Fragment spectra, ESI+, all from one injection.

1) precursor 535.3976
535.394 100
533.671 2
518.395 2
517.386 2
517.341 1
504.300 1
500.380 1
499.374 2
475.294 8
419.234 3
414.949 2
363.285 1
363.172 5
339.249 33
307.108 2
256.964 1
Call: Ion C30H56NaO6+, likely [M+Na]+ of C30H56O6; structure open. Another ion of the same compound would help confirm this. Eluted at 1.3 min.
Peaks:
339.249 = C18H36NaO4+
517.386 = C30H54NaO5+ (loss of H2O)
535.394 = C30H56NaO6+ precursor

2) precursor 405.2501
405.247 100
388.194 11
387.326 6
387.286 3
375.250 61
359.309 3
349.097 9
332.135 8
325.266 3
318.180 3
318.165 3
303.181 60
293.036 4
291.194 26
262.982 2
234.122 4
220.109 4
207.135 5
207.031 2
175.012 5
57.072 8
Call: Ion C21H33N4O4+, likely [M+H]+ of C21H32N4O4; structure open. Eluted at 1.3 min.

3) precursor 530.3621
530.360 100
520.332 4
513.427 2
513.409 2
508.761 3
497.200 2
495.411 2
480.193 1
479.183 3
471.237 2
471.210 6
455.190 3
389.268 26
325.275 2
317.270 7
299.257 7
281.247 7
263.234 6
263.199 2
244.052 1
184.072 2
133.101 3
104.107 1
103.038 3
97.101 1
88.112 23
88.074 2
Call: Low-mass fragments fit 133.101 C10H13+, 103.038 C4H7O3+, 88.112 C5H14N+. Formula candidates: C35H48NO3+ (56% of fragment height). Eluted at 1.3 min.

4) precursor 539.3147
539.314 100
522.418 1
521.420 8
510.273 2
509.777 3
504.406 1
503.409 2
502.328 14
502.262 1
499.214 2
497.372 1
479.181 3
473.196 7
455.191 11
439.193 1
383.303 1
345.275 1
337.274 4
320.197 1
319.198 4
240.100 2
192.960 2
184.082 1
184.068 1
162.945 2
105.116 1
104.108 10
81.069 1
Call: Low-mass fragments fit 104.108 C5H14NO+, 81.069 C6H9+. Possible markers: 104.108 (choline). Eluted at 1.4 min.

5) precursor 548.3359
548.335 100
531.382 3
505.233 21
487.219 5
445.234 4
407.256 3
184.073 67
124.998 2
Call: Best ion formula, uncertain: C27H51NO8P+. Eluted at 1.4 min.
Peaks:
184.073 = C5H15NO4P+
445.234 = C22H38O7P+
548.335 = C27H51NO8P+ precursor

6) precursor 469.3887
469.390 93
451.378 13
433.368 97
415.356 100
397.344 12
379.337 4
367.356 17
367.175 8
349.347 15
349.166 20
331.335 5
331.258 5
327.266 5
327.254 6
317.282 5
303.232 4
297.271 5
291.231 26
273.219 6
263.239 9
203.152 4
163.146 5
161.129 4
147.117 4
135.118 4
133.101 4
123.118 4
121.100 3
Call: Ion C28H53O5+, likely [M+H]+ of C28H52O5; structure open. Eluted at 1.4 min.
Peaks:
147.117 = C11H15+
327.254 = C19H35O4+
331.335 = C24H43+
349.347 = C24H45O+
367.356 = C24H47O2+
379.337 = C28H43+ (loss of H10O5)
397.344 = C28H45O+ (loss of H8O4)
415.356 = C28H47O2+ (loss of 3 H2O)
433.368 = C28H49O3+ (loss of 2 H2O)
451.378 = C28H51O4+ (loss of H2O)
469.390 = C28H53O5+ precursor

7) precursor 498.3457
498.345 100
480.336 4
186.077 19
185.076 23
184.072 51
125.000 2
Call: Best ion formula, uncertain: C24H51NO7P+. What was isolated is the M+2 isotope of that ion. Eluted at 1.5 min.

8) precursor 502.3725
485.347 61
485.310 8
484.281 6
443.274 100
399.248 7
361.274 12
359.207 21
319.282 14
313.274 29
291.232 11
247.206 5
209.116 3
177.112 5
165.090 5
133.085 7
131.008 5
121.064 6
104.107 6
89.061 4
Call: Best ion formula, uncertain: C27H52NO7+. Eluted at 1.5 min.
Peaks:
121.064 = C8H9O+
165.090 = C10H13O2+
247.206 = C17H27O+
313.274 = C19H37O3+
319.282 = C18H39O4+
359.207 = C18H31O7+
485.347 = C27H49O7+ (loss of NH3)
Structure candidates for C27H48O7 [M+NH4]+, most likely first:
CCCCCCCCCc1ccc(OCCOCCOCCOCCOCCOCCO)cc1 (38%)
something else (62%)

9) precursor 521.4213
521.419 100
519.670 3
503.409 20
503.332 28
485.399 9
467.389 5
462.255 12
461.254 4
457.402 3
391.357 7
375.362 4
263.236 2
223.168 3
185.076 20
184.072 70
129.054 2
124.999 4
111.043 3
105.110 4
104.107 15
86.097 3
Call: Precursor loses H2O to 503.409, 2 H2O to 485.399. Low-mass fragments fit 104.107 C5H14NO+. Possible markers: 104.107 (choline). Eluted at 1.5 min.

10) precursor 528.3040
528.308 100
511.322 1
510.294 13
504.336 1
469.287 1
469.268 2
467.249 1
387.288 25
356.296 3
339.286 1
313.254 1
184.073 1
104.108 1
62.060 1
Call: Likely the lipid LPE 22:5 (C27H46NO7P, [M+H]+). Eluted at 1.6 min.
Peaks:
62.060 = C2H8NO+
339.286 = C21H39O3+
356.296 = C24H38NO+
387.288 = C25H39O3+
469.268 = C25H42O6P+ (loss of C2H5NO)
510.294 = C27H45NO6P+ (loss of H2O)
528.308 = C27H47NO7P+ precursor

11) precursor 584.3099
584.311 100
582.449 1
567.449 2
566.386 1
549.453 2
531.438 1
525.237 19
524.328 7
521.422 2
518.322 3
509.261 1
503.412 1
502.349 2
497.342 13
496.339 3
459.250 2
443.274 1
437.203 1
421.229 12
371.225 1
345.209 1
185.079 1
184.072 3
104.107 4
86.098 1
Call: Best ion formula, uncertain: C28H52KNO7P+. Another ion of the same compound would help confirm this. Eluted at 1.6 min.
Peaks:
104.107 = C5H14NO+
525.237 = C25H43KO7P+ (loss of C3H9N)
584.311 = C28H52KNO7P+ precursor

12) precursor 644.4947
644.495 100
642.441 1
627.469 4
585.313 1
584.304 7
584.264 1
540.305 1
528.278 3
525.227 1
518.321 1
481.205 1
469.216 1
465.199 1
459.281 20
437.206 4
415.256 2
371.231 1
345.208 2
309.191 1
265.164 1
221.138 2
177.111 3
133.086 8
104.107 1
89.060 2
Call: Ion C32H70NO11+, likely [M+NH4]+ of C32H66O11; structure open. Class: Organooxygen compounds. Eluted at 1.6 min.
Peaks:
89.060 = C4H9O2+
133.086 = C6H13O3+
177.111 = C8H17O4+
221.138 = C10H21O5+
265.164 = C12H25O6+
309.191 = C14H29O7+
459.281 = C20H43O11+
627.469 = C32H67O11+ (loss of NH3)
644.495 = C32H70NO11+ precursor
Structure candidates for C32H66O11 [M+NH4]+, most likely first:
CCCCCCCCCCCCOCCOCCOCCOCCOCCOCCOCCOCCOCCOCCO (35%)
CCCCCCCCCCC(C)OCCOCCOCCOCCOCCOCCOCCOCCOCCOCCO (in silico) (3%)
something else (62%)

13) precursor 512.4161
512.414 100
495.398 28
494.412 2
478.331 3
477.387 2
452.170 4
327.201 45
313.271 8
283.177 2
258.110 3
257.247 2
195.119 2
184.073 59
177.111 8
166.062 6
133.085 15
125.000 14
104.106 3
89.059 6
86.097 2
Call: Low-mass fragments fit 104.106 C5H14NO+, 89.059 C4H9O2+. Eluted at 1.6 min.

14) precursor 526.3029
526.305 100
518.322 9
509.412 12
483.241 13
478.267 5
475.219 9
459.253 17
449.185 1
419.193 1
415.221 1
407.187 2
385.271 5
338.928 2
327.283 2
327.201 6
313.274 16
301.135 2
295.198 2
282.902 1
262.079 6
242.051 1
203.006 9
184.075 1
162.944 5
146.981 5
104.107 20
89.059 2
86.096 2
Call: Low-mass fragments fit 104.107 C5H14NO+, 89.059 C4H9O2+, 86.096 C5H12N+. Possible markers: 104.107 (choline). Eluted at 1.6 min.

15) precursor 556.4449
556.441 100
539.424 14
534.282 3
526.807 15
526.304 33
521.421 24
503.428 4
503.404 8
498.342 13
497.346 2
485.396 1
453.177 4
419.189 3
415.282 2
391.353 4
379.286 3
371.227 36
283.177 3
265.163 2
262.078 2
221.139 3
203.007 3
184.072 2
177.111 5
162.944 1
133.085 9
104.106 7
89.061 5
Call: The ion is C28H62NO9+. This scan alone may not settle the call. Eluted at 1.6 min.

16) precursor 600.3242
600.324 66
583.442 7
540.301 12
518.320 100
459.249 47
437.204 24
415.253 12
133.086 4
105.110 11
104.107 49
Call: Precursor loses C2H4O2 to 540.301. Low-mass fragments fit 104.107 C5H14NO+. Possible markers: 104.107 (choline). Eluted at 1.6 min.

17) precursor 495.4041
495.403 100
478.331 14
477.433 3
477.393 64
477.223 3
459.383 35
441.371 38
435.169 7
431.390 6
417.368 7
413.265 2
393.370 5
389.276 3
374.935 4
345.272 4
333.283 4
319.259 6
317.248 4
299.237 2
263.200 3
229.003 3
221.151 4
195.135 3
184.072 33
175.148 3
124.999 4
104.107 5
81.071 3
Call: Precursor loses H2O to 477.393, 2 H2O to 459.383, 3 H2O to 441.371. Low-mass fragments fit 104.107 C5H14NO+, 81.071 C6H9+. Eluted at 1.8 min.

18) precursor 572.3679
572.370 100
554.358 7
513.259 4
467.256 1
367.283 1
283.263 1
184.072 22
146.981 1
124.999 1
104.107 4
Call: Best ion formula, uncertain: C30H55NO7P+. Class: Glycerophospholipids. Eluted at 1.8 min.
Peaks:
104.107 = C5H14NO+
124.999 = C2H6O4P+
184.072 = C5H15NO4P+
367.283 = C22H39O4+
554.358 = C30H53NO6P+ (loss of H2O)
572.370 = C30H55NO7P+ precursor

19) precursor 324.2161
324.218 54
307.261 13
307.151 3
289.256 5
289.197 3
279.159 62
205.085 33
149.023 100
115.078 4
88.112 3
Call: Best ion formula, uncertain: C18H30NO4+. This spectrum alone may not be enough to confirm it. Eluted at 1.9 min.
Peaks:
149.023 = C8H5O3+
279.159 = C16H23O4+ (loss of C2H7N)
324.218 = C18H30NO4+ precursor
Structure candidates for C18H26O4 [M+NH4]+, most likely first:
Dipentyl phthalate, CCCCCOC(=O)c1ccccc1C(=O)OCCCCC (24%)
something else (76%)

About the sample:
Species: Homo sapiens
Preparation in this study: Serum lipid extraction.
Run details: clinical group: benign multiple sclerosis; method: LC-QTOF positive mode; material: serum
Data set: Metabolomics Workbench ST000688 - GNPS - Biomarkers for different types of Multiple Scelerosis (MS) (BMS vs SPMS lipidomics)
